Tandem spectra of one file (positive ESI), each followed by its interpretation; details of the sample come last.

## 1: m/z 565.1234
95.085, int 12 C7H11+ | 97.027, int 7 C5H5O2+ | 105.073, int 4 | 109.027, int 5 C6H5O2+ | 109.103, int 9 C8H13+
127.043, int 6 | 129.022, int 4 | 133.101, int 4 C10H13+ | 161.137, int 7 | 173.134, int 5 C13H17+
222.227, int 10 | 224.239, int 91 | 225.242, int 8 | 240.235, int 4 | 259.118, int 5
266.256, int 8 | 282.244, int 7 | 289.218, int 5 | 302.051, int 4 | 317.069, int 100
318.077, int 15 | 386.294, int 9 | 548.303, int 4
Call: Ion formula probably C25H25O15+. Estimated probability 0.54. Observed at 166 s.

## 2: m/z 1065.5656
97.027, int 12 C5H5O2+ | 109.094, int 4 | 127.039, int 16 C6H7O3+ | 145.051, int 8 C6H9O4+ | 145.102, int 5 C11H13+
147.116, int 9 C11H15+ | 161.134, int 13 C12H17+ | 255.215, int 100 | 256.218, int 21 | 273.224, int 69 C19H29O+
274.225, int 17 | 285.259, int 4 C21H33+ | 399.324, int 12 C27H43O2+ | 417.335, int 11 C27H45O3+ | 418.333, int 5
435.273, int 13 | 436.275, int 5
Call: Ion formula C51H85O23+; adduct and structure open. Class: Steroids and steroid derivatives. Estimated probability 1.00. Observed at 178 s.

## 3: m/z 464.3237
93.069, int 7 C7H9+ | 95.083, int 18 | 97.026, int 7 | 105.070, int 5 C8H9+ | 107.087, int 9 C8H11+
109.101, int 11 C8H13+ | 119.089, int 6 | 121.100, int 14 C9H13+ | 124.112, int 8 C8H14N+ | 135.117, int 5 C10H15+
137.131, int 7 C10H17+ | 142.128, int 6 | 145.097, int 7 | 147.114, int 9 | 161.129, int 5
187.150, int 5 C14H19+ | 211.181, int 5 | 213.164, int 5 C16H21+ | 224.239, int 46 C15H30N+ | 225.240, int 21
242.253, int 19 | 254.254, int 7 | 255.207, int 8 | 266.251, int 100 C17H32NO+ | 267.250, int 40
283.202, int 6 | 284.258, int 60 C17H34NO2+ | 285.259, int 11
Call: A weak lead: HexCer 17:0;O2, C23H45NO8, [M+H]+. Estimated probability 0.57. Observed at 183 s.

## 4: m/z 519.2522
133.066, int 16 C9H9O+ | 137.061, int 61 C8H9O2+ | 161.062, int 14 C10H9O2+ | 175.077, int 12 C11H11O2+ | 187.078, int 16
221.063, int 11 | 237.096, int 18 C9H17O7+ | 261.092, int 14 | 265.088, int 47 | 285.109, int 28
289.095, int 13 C12H17O8+ | 293.115, int 16 | 297.112, int 55 C16H18NaO4+ | 298.120, int 13 | 303.105, int 13
309.111, int 13 | 310.120, int 15 | 321.113, int 35 C11H22NaO9+ | 333.114, int 12 | 335.129, int 15 C12H24NaO9+
339.194, int 30 C20H28NaO3+ | 341.213, int 50 C22H29O3+ | 342.211, int 15 | 343.223, int 21 C20H32NaO3+ | 411.158, int 16 C18H28NaO9+
439.157, int 20 | 440.154, int 13 | 519.257, int 100 precursor
Call: Likely formula C26H40O9 ([M+Na]+, ion C26H40NaO9+). A better scan would help confirm this. Estimated probability 0.75. Observed at 196 s.

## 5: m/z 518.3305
104.107, int 21 C5H14NO+ | 105.113, int 5 | 125.000, int 15 C2H6O4P+ | 126.096, int 5 | 135.120, int 8
145.109, int 10 | 166.066, int 5 C12H8N+ | 184.076, int 100 C12H10NO+ | 185.073, int 9 | 254.233, int 5
258.113, int 18 | 261.225, int 10 | 262.223, int 9 | 287.167, int 5 | 335.263, int 17
337.273, int 7 C21H37O3+ | 354.275, int 7 C17H41NO4P+ | 441.230, int 6 | 500.312, int 22 C26H47NO6P+ | 501.311, int 7
515.274, int 6 | 515.373, int 10 | 516.373, int 11
Call: Ion formula probably C26H49NO7P+. A better scan would help confirm this. Estimated probability 0.68. Observed at 289 s.

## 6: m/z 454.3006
282.283, int 12 C18H36NO+ | 313.277, int 100 C19H37O3+ | 314.279, int 17
Call: Probably LPE 16:0, C21H44NO7P, as [M+H]+. Estimated probability 0.84. Observed at 313 s.

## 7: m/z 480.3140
113.054, int 4 | 136.059, int 5 C4H10NO4+ | 199.022, int 5 | 310.310, int 100 C20H40NO+ | 311.312, int 8
335.255, int 11 C21H35O3+ | 339.289, int 17 C21H39O3+ | 340.289, int 4 | 478.308, int 5
Call: Ion formula probably C23H47NO7P+. Class: Glycerophospholipids. Estimated probability 0.68. Observed at 324 s.

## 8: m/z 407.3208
105.070, int 21 C8H9+ | 107.083, int 35 | 109.100, int 12 C8H13+ | 119.082, int 13 | 121.104, int 16
123.117, int 9 C9H15+ | 133.102, int 100 C10H13+ | 134.106, int 5 | 135.119, int 17 C10H15+ | 137.098, int 4
145.103, int 8 | 146.071, int 6 | 149.095, int 7 C10H13O+ | 151.117, int 4 | 159.121, int 6
161.097, int 57 C11H13O+ | 162.102, int 20 | 163.114, int 26 | 172.087, int 9 | 177.122, int 5
179.108, int 37 C11H15O2+ | 187.148, int 6 C14H19+ | 197.116, int 5 C11H17O3+ | 205.127, int 6 | 272.251, int 6
405.299, int 4
Call: Likely formula C25H42O4 ([M+H]+, ion C25H43O4+). A better scan would help confirm this. Estimated probability 0.75. Observed at 469 s.
Ranked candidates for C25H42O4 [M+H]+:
0.15 CCCCCCCCCCCCCC(=O)OC1CC(C)(C)C2=CC(=O)OC2(C)C1 (in silico)
0.85 other

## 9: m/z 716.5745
121.100, int 4 C9H13+ | 264.268, int 21 C18H34N+ | 272.255, int 14 | 282.279, int 43 C18H36NO+ | 283.279, int 8
518.487, int 10 | 536.500, int 100 C34H66NO3+ | 537.502, int 47 | 538.504, int 8 | 554.501, int 5
Call: Probably HexCer 34:1;O3, C40H77NO9, as [M+H]+. A better scan would help confirm this. Estimated probability 0.86. Observed at 499 s.

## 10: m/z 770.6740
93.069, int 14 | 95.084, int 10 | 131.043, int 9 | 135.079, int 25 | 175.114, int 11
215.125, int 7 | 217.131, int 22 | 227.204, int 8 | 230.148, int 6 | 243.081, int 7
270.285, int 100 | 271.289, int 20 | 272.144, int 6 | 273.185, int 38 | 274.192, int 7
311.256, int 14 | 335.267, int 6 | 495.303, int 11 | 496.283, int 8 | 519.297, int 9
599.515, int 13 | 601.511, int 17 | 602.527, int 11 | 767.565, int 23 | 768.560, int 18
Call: Ion formula probably C49H88NO5+. A better scan would help confirm this. Observed at 504 s.

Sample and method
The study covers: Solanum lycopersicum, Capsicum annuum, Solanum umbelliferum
Instrument: micrOTOF-Q II
Sample metadata: fruit state: dry; material: fruit; extract: ethyl acetate:methanol:water 2:2:1
Data set: 3D Nightshades MTQ
